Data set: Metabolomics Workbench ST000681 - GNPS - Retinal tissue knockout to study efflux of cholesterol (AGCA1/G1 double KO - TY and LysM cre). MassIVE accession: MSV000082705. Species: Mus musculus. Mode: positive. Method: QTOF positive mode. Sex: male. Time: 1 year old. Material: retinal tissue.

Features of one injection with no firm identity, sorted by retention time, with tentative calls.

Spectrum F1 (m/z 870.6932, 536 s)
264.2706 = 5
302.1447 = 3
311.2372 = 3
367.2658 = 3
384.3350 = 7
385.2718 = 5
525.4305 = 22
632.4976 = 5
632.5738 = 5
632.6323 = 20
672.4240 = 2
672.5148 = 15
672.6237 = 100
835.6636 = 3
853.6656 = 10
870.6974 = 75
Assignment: Tentatively the lipid PC 42:2 (C50H97NO8P, [M]+). Confidence 0.58.
Peak formulas, by exact mass: 870.6974 precursor | 853.6656 C50H94O8P+ (NH3 lost) | 632.6323 C42H82NO2+ | 632.5738 C37H79NO4P+ | 525.4305 C28H62O6P+ | 385.2718 C18H42O6P+ | 264.2706 C18H34N+

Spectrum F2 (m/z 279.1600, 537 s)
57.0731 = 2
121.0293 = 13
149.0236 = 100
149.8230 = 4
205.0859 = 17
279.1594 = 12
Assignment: Ion C16H23O4+, likely [M+H]+ of C16H22O4; structure open. Confidence 0.82.
Candidates for C16H22O4 [M+H]+, with the chance of each: Octyl hydrogen phthalate, CCCCCCCCOC(=O)c1ccccc1C(=O)O, p=44% | Dibutyl phthalate, CCCCOC(=O)c1ccccc1C(=O)OCCCC, p=17% | Diisobutyl phthalate, CC(C)COC(=O)c1ccccc1C(=O)OCC(C)C, p=4% | something else, p=35%
Peak formulas, by exact mass: 279.1594 precursor | 205.0859 C12H13O3+ (C4H10O lost) | 149.0236 C8H5O3+ (C8H18O lost) | 121.0293 C7H5O2+ (C9H18O2 lost)

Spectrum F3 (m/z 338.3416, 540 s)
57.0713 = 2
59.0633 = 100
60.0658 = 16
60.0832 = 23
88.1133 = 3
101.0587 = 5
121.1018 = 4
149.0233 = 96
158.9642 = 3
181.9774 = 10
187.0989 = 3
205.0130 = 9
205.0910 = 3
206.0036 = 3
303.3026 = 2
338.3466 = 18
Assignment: Ion formula probably C22H44NO+. The call may need more than this one scan. Much of the strong signal is not assigned to this ion.

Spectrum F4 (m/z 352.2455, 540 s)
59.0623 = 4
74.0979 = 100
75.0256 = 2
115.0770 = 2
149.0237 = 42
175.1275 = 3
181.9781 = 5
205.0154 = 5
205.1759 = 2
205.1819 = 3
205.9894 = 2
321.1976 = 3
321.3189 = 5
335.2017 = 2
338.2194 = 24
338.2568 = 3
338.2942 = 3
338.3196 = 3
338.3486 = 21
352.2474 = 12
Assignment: Ion formula C20H34NO4+; adduct and structure open. This scan alone may not settle the call.

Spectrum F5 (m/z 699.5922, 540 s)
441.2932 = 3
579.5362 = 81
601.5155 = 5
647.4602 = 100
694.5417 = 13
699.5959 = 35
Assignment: Likely inorganic or metal-containing ion. This scan alone may not settle the call. Confidence 0.76.

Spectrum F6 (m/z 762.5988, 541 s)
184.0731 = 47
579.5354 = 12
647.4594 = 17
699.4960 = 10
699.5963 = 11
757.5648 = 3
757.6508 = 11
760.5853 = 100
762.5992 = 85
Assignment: Ion formula C42H85NO8P+; adduct and structure open.

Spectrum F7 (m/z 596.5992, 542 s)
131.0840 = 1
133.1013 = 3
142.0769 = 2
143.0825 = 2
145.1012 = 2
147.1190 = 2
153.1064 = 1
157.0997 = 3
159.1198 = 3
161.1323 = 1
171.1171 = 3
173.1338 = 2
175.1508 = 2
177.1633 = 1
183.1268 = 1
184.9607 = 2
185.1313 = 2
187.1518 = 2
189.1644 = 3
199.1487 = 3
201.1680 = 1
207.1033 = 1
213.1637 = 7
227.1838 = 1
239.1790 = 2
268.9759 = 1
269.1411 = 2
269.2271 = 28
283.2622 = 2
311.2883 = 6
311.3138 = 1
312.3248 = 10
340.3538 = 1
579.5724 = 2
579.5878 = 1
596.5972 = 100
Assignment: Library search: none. No formula scored well. By mass alone: 173.1338 C13H17+, 171.1171 C13H15+, 161.1323 C12H17+, 145.1012 C11H13+, 133.1013 C10H13+.

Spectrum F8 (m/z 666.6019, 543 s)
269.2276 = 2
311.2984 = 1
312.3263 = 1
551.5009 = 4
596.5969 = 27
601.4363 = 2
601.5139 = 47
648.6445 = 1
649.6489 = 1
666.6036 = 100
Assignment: Ion formula probably C41H80NO5+. Another ion of the same compound would help confirm this.
